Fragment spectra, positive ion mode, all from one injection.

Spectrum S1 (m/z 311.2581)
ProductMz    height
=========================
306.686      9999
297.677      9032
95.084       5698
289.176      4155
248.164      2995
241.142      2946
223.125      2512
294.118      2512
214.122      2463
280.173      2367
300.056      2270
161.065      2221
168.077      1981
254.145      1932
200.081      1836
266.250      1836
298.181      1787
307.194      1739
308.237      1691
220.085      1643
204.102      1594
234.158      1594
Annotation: Ion formula probably C19H35O3+. Another ion of the same compound would help confirm this. Much of the strong signal is not assigned to this ion. Eluted at 9.7 min.

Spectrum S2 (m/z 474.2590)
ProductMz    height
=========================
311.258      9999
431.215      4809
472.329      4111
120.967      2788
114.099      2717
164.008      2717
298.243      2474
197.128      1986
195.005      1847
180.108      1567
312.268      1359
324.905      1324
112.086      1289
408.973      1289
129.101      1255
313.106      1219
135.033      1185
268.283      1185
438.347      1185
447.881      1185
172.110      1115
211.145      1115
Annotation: Tentatively the lipid LPE 16:1 (C21H42NO7P, [M+Na]+). This scan alone may not settle the call. Eluted at 9.7 min.
Peak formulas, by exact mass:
  120.967 = C2H2O4P+
  311.258 = C19H35O3+ loss of C2H7NNaO4P
  431.215 = C19H37NaO7P+ loss of C2H5N

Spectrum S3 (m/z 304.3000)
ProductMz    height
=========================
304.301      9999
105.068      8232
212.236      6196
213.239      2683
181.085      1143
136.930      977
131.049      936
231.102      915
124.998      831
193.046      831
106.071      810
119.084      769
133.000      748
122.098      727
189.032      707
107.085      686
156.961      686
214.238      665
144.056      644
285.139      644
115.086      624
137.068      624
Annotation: Ion formula probably C21H38N+. Eluted at 9.8 min.
Peak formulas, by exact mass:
  105.068 = C8H9+ loss of C13H29N
  107.085 = C8H11+ loss of C13H27N
  119.084 = C9H11+ loss of C12H27N
  212.236 = C14H30N+ loss of C7H8
  304.301 = C21H38N+ (precursor)

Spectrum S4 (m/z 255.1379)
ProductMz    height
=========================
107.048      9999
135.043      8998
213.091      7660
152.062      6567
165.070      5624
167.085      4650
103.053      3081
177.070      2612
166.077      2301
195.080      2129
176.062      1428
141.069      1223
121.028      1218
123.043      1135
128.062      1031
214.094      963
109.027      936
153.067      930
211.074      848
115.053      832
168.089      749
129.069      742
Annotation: Probably not a sample metabolite as such: calcium adduct ion, CaC14H24Na+. Eluted at 8.8 min.

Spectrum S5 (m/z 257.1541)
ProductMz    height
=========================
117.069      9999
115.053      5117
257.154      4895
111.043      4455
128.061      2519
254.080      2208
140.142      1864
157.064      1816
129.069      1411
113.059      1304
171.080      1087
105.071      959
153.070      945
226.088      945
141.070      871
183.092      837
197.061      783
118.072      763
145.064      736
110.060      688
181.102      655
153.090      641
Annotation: No annotation. Eluted at 8.6 min.

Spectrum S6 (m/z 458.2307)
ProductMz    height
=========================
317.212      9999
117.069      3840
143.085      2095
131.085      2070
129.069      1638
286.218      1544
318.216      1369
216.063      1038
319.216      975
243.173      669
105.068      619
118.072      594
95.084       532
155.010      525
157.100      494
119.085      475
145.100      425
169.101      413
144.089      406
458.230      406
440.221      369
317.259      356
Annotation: Ion formula probably C22H37NO7P+. Eluted at 8.7 min.
Candidates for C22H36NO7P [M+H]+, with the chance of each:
  NCCOP(=O)(O)OCC(O)COC(=O)CCCCCCCC=CCc1ccccc1 (in silico) 0.14
  something else 0.86
Peak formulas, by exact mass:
  95.084 = C7H11+
  105.068 = C8H9+
  117.069 = C9H9+
  119.085 = C9H11+
  129.069 = C10H9+
  131.085 = C10H11+
  143.085 = C11H11+
  145.100 = C11H13+
  157.100 = C12H13+
  169.101 = C13H13+
  243.173 = C17H23O+
  317.212 = C20H29O3+ loss of C2H8NO4P
  458.230 = C22H37NO7P+ (precursor)

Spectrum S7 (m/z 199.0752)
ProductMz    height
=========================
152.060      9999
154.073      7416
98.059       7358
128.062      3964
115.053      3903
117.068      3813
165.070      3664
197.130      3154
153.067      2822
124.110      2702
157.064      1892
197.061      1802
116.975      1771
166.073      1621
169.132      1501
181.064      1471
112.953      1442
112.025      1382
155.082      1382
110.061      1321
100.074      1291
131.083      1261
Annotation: Ion formula probably C13H11O2+. This scan alone may not settle the call. Much of the strong signal is not assigned to this ion. Eluted at 8.9 min.

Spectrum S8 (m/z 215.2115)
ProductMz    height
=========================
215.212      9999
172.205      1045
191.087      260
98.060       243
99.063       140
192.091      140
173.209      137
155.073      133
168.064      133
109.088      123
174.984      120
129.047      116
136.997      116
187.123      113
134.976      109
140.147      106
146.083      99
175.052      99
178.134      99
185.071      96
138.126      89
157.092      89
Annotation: Losses from the precursor: HNCO to 172.205. By mass alone: 172.205 C11H26N+. Eluted at 9.4 min.

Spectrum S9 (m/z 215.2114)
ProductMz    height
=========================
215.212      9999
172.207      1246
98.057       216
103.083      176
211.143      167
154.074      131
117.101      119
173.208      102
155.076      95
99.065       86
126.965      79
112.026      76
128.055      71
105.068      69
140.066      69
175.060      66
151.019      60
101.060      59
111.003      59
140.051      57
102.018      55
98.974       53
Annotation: Losses from the precursor: HNCO to 172.207. By mass alone: 172.207 C11H26N+, 117.101 C5H13N2O+. Eluted at 9.4 min.

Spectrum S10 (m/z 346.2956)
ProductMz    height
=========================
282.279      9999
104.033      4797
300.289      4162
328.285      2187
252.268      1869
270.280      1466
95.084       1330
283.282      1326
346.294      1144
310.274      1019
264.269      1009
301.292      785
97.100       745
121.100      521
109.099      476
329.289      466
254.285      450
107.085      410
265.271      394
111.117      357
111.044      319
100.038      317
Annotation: Ion formula probably C19H40NO4+. This scan alone may not settle the call. Eluted at 9.7 min.
Peak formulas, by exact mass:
  95.084 = C7H11+
  97.100 = C7H13+
  104.033 = C3H6NO3+
  107.085 = C8H11+
  109.099 = C8H13+
  121.100 = C9H13+
  252.268 = C17H34N+ loss of C2H6O4
  254.285 = C17H36N+ loss of C2H4O4
  264.269 = C18H34N+ loss of CH6O4
  270.280 = C17H36NO+ loss of C2H4O3
  282.279 = C18H36NO+ loss of CH2O2 + H2O
  300.289 = C18H38NO2+ loss of CH2O2
  310.274 = C19H36NO2+ loss of 2 H2O
  328.285 = C19H38NO3+ loss of H2O
  346.294 = C19H40NO4+ (precursor)

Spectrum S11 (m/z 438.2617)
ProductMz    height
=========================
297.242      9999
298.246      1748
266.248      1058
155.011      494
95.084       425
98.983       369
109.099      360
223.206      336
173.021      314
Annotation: C20H41NO7P+; most likely C20H40NO7P as [M+H]+. No structure assigned. Class: Glycerophospholipids. Eluted at 9.3 min.
Peak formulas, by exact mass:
  95.084 = C7H11+
  266.248 = C17H32NO+ loss of C3H9O6P
  297.242 = C18H33O3+ loss of C2H8NO4P

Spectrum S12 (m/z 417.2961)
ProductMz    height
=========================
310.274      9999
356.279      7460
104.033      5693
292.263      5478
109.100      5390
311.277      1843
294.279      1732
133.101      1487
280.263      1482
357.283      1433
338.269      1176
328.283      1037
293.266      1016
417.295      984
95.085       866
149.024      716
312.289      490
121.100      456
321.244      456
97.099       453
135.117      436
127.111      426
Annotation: C21H41N2O6+; most likely C21H40N2O6 as [M+H]+. No structure assigned. Eluted at 8.2 min.
Peak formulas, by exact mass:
  95.085 = C7H11+
  97.099 = C7H13+
  104.033 = C3H6NO3+
  109.100 = C8H13+
  121.100 = C9H13+
  127.111 = C8H15O+
  133.101 = C10H13+
  135.117 = C10H15+
  149.024 = C8H5O3+
  280.263 = C18H34NO+ loss of C3H7NO5
  292.263 = C19H34NO+ loss of C2H7NO5
  294.279 = C19H36NO+ loss of C2H5NO5
  310.274 = C19H36NO2+ loss of C2H5NO4
  312.289 = C19H38NO2+ loss of C2H3NO4
  328.283 = C19H38NO3+ loss of C2H3NO3
  338.269 = C20H36NO3+ loss of CH5NO3
  356.279 = C20H38NO4+ loss of CH3NO2
  417.295 = C21H41N2O6+ (precursor)

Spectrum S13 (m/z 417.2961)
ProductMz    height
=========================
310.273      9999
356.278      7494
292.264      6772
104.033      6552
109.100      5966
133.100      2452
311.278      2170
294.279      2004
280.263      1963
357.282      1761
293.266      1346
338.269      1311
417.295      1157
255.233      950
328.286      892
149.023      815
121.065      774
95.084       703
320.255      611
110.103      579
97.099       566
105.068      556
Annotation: C21H41N2O6+; most likely C21H40N2O6 as [M+H]+. No structure assigned. Eluted at 8.2 min.
Peak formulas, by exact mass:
  95.084 = C7H11+
  97.099 = C7H13+
  104.033 = C3H6NO3+
  105.068 = C8H9+
  109.100 = C8H13+
  121.065 = C8H9O+
  133.100 = C10H13+
  149.023 = C8H5O3+
  255.233 = C16H31O2+ loss of C5H10N2O4
  280.263 = C18H34NO+ loss of C3H7NO5
  292.264 = C19H34NO+ loss of C2H7NO5
  294.279 = C19H36NO+ loss of C2H5NO5
  310.273 = C19H36NO2+ loss of C2H5NO4
  320.255 = C20H34NO2+ loss of CH7NO4
  328.286 = C19H38NO3+ loss of C2H3NO3
  338.269 = C20H36NO3+ loss of CH5NO3
  356.278 = C20H38NO4+ loss of CH3NO2
  417.295 = C21H41N2O6+ (precursor)

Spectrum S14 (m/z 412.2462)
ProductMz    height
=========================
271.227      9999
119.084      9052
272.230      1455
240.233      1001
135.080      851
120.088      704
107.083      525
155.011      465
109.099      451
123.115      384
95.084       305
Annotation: Tentatively the lipid LPE 13:0 (C18H38NO7P, [M+H]+). Eluted at 8.9 min.
Peak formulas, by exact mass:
  107.083 = C8H11+
  109.099 = C8H13+
  119.084 = C9H11+
  135.080 = C9H11O+
  240.233 = C15H30NO+ loss of C3H9O6P
  271.227 = C16H31O3+ loss of C2H8NO4P

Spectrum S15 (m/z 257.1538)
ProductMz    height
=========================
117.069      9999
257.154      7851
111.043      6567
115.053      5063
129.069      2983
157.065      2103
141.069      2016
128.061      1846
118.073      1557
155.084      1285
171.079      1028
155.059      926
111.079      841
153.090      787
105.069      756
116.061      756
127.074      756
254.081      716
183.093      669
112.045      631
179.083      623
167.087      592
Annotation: Ranked ion formulas (unconfirmed): C17H21O2+ (score 0.39, explains 82%). Eluted at 8.5 min.

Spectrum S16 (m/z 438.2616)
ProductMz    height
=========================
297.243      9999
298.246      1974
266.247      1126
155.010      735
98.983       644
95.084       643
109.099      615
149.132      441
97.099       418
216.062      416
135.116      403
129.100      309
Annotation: C20H41NO7P+; most likely C20H40NO7P as [M+H]+. No structure assigned. Class: Glycerophospholipids. Eluted at 9.3 min.
Peak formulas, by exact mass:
  95.084 = C7H11+
  97.099 = C7H13+
  98.983 = H4O4P+
  109.099 = C8H13+
  135.116 = C10H15+
  149.132 = C11H17+
  155.010 = C3H8O5P+
  266.247 = C17H32NO+ loss of C3H9O6P
  297.243 = C18H33O3+ loss of C2H8NO4P

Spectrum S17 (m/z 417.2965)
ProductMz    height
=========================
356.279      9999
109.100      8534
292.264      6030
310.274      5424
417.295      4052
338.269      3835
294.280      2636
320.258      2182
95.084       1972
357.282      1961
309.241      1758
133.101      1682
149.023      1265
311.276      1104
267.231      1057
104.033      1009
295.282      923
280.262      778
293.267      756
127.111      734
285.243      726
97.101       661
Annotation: C21H41N2O6+; most likely C21H40N2O6 as [M+H]+. No structure assigned. Eluted at 8.2 min.
Peak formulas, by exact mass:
  95.084 = C7H11+
  97.101 = C7H13+
  104.033 = C3H6NO3+
  109.100 = C8H13+
  127.111 = C8H15O+
  133.101 = C10H13+
  149.023 = C8H5O3+
  267.231 = C17H31O2+ loss of C4H10N2O4
  280.262 = C18H34NO+ loss of C3H7NO5
  292.264 = C19H34NO+ loss of C2H7NO5
  294.280 = C19H36NO+ loss of C2H5NO5
  309.241 = C19H33O3+ loss of C2H8N2O3
  310.274 = C19H36NO2+ loss of C2H5NO4
  320.258 = C20H34NO2+ loss of CH7NO4
  338.269 = C20H36NO3+ loss of CH5NO3
  356.279 = C20H38NO4+ loss of CH3NO2
  417.295 = C21H41N2O6+ (precursor)

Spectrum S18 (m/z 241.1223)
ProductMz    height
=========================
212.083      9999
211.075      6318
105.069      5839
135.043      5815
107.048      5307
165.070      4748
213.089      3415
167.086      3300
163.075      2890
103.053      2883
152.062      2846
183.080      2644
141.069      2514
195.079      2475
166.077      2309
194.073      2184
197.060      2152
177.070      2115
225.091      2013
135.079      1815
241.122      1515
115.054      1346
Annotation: Ion formula probably C16H17O2+. Possibly formed in the source. Eluted at 8.2 min.
Peak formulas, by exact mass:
  103.053 = C8H7+ loss of C8H10O2
  105.069 = C8H9+ loss of C8H8O2
  107.048 = C7H7O+ loss of C9H10O
  115.054 = C9H7+ loss of C7H10O2
  135.043 = C8H7O2+ loss of C8H10
  135.079 = C9H11O+ loss of C7H6O
  141.069 = C11H9+ loss of C5H8O2
  163.075 = C10H11O2+ loss of C6H6
  165.070 = C13H9+ loss of C3H8O2
  167.086 = C13H11+ loss of C3H6O2
  177.070 = C14H9+ loss of C2H8O2
  183.080 = C13H11O+ loss of C3H6O
  195.079 = C14H11O+ loss of C2H6O
  197.060 = C13H9O2+ loss of C3H8
  211.075 = C14H11O2+ loss of C2H6
  225.091 = C15H13O2+ loss of CH4
  241.122 = C16H17O2+ (precursor)

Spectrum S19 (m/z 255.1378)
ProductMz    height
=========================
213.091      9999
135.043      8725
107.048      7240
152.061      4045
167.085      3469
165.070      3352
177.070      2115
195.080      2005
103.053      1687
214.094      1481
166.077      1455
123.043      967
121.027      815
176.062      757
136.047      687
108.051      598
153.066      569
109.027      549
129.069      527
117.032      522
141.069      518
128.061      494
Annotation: Probably not a sample metabolite as such: calcium adduct ion, CaC14H24Na+. Eluted at 8.8 min.

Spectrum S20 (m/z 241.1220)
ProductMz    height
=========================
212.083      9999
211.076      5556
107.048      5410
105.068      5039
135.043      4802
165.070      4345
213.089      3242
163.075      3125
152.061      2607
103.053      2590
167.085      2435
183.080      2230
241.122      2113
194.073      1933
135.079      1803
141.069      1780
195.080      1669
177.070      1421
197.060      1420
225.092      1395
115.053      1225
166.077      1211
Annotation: Ion formula probably C16H17O2+. Possibly formed in the source. Eluted at 8.2 min.
Peak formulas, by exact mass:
  103.053 = C8H7+ loss of C8H10O2
  105.068 = C8H9+ loss of C8H8O2
  107.048 = C7H7O+ loss of C9H10O
  115.053 = C9H7+ loss of C7H10O2
  135.043 = C8H7O2+ loss of C8H10
  135.079 = C9H11O+ loss of C7H6O
  141.069 = C11H9+ loss of C5H8O2
  163.075 = C10H11O2+ loss of C6H6
  165.070 = C13H9+ loss of C3H8O2
  167.085 = C13H11+ loss of C3H6O2
  177.070 = C14H9+ loss of C2H8O2
  183.080 = C13H11O+ loss of C3H6O
  195.080 = C14H11O+ loss of C2H6O
  197.060 = C13H9O2+ loss of C3H8
  211.076 = C14H11O2+ loss of C2H6
  225.092 = C15H13O2+ loss of CH4
  241.122 = C16H17O2+ (precursor)

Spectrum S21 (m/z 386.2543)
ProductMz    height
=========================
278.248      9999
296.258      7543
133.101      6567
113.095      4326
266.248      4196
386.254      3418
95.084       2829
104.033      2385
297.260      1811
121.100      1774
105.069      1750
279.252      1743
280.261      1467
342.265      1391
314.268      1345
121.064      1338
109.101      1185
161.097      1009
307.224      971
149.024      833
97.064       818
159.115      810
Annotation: C20H36NO6+; most likely C20H35NO6 as [M+H]+. No structure assigned. Eluted at 9.4 min.
Peak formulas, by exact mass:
  95.084 = C7H11+
  97.064 = C6H9O+
  104.033 = C3H6NO3+
  105.069 = C8H9+
  109.101 = C8H13+
  113.095 = C7H13O+
  121.064 = C8H9O+
  121.100 = C9H13+
  133.101 = C10H13+
  149.024 = C8H5O3+
  159.115 = C12H15+
  266.248 = C17H32NO+ loss of C3H4O5
  278.248 = C18H32NO+ loss of C2H4O5
  280.261 = C18H34NO+ loss of C2H2O5
  296.258 = C18H34NO2+ loss of C2H2O4
  307.224 = C19H31O3+ loss of CH5NO3
  314.268 = C18H36NO3+ loss of C2O3
  342.265 = C19H36NO4+ loss of CO2
  386.254 = C20H36NO6+ (precursor)

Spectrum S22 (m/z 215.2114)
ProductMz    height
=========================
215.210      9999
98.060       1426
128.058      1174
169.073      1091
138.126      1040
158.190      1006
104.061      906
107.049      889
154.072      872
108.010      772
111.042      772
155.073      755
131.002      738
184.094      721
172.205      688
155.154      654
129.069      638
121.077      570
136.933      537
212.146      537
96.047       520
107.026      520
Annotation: Losses from the precursor: HNCO to 172.205. By mass alone: 172.205 C11H26N+, 158.190 C10H24N+, 155.154 C9H19N2+. Eluted at 9.3 min.

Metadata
Organism or sample type: Photorhabdus or Xenorhabdus
MS platform: impact
Preparation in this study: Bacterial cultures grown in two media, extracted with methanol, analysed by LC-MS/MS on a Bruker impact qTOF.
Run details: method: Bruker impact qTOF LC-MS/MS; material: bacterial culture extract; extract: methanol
Title: PhotoXeno Thai screen
Keywords: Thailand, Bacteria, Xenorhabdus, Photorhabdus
